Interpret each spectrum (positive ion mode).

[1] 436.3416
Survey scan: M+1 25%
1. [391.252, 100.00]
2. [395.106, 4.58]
Ion formula probably C26H46NO4+. Much of the strong signal is not assigned to this ion. Eluted at 9.2 min. Energy setting: 35.

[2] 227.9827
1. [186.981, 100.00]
Formula candidates: C6H8Cl2NO4+ 0.12. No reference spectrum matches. Eluted at 9.2 min. Energy setting: 35.

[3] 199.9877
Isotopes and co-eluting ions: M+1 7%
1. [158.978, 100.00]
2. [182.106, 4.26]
Reads as inorganic or metal-containing ion. Confidence 0.65. Eluted at 9.2 min. Energy setting: 35.

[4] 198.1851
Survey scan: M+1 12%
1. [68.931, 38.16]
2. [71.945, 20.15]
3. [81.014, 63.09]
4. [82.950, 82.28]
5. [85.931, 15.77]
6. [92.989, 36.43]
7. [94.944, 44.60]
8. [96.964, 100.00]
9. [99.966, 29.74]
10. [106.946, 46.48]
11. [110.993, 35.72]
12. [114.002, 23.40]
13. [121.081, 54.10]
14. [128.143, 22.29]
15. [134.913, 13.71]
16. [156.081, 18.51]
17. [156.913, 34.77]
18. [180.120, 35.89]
Ion formula probably C12H24NO+. Much of the strong signal is not assigned to this ion. Eluted at 9.3 min. Energy setting: 35.

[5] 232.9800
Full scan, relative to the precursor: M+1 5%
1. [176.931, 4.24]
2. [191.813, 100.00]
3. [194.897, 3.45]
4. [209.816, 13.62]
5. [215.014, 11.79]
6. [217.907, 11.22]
Reads as inorganic or metal-containing ion. A better scan would help confirm this. Confidence 0.78. Eluted at 9.3 min. Energy setting: 35.

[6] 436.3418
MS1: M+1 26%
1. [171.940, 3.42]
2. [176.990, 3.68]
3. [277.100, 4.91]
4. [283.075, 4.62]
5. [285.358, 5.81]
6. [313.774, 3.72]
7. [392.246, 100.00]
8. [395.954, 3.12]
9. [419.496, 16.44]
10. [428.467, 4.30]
Ion formula probably C26H46NO4+. Much of the strong signal is not assigned to this ion. Eluted at 9.4 min. Energy setting: 35.

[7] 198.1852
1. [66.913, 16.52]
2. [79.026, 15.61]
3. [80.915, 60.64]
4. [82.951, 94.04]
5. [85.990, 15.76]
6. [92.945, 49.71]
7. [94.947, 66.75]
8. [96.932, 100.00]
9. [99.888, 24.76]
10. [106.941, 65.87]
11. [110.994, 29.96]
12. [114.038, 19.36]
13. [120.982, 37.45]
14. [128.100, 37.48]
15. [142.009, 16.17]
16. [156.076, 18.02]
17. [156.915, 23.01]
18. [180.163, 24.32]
Ion formula probably C12H24NO+. Much of the strong signal is not assigned to this ion. Eluted at 9.6 min. Energy setting: 35.

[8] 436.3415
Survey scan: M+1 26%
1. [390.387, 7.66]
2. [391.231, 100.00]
Ion formula probably C26H46NO4+. Much of the strong signal is not assigned to this ion. Eluted at 9.7 min. Energy setting: 35.

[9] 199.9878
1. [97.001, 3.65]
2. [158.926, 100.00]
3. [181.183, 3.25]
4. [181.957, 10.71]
Reads as inorganic or metal-containing ion. Confidence 0.65. Eluted at 9.7 min. Energy setting: 35.

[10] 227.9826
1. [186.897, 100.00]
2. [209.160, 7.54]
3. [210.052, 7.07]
Reads as inorganic or metal-containing ion. A better scan would help confirm this. Confidence 0.78. Eluted at 9.8 min. Energy setting: 35.

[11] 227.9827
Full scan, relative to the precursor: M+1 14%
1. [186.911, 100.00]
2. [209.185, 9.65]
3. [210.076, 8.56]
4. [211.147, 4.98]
Reads as inorganic or metal-containing ion. Confidence 0.80. Eluted at 9.9 min. Energy setting: 35.

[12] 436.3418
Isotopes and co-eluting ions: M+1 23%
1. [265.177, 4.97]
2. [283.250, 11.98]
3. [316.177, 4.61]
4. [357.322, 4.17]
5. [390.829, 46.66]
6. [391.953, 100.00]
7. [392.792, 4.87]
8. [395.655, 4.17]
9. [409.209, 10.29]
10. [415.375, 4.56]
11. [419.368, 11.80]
Ion formula probably C26H46NO4+. Much of the strong signal is not assigned to this ion. Eluted at 9.9 min. Energy setting: 35.

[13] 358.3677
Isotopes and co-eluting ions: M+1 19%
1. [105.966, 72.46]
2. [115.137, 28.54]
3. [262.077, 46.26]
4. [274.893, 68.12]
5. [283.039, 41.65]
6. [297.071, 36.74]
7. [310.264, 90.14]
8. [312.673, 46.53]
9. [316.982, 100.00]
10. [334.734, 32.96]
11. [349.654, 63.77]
Ion formula probably C22H48NO2+. Much of the strong signal is not assigned to this ion. Eluted at 9.9 min. Energy setting: 35.

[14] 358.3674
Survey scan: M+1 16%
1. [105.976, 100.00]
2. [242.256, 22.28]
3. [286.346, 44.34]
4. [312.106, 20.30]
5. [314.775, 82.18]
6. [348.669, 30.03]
Ion formula probably C22H48NO2+. Much of the strong signal is not assigned to this ion. Eluted at 10.0 min. Energy setting: 35.

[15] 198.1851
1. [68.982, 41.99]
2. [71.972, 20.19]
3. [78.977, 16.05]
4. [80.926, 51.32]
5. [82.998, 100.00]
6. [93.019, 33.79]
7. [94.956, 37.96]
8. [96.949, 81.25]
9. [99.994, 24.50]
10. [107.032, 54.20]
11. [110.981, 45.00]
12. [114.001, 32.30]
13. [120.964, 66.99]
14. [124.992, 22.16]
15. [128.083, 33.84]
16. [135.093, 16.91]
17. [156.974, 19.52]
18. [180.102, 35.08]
Ion formula probably C12H24NO+. Much of the strong signal is not assigned to this ion. Eluted at 10.0 min. Energy setting: 35.

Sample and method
MS platform: LTQ-FT (Thermo Fisher Scientific)
Run details: blank or medium control
Study: LC-MS analysis of parsley
Accession: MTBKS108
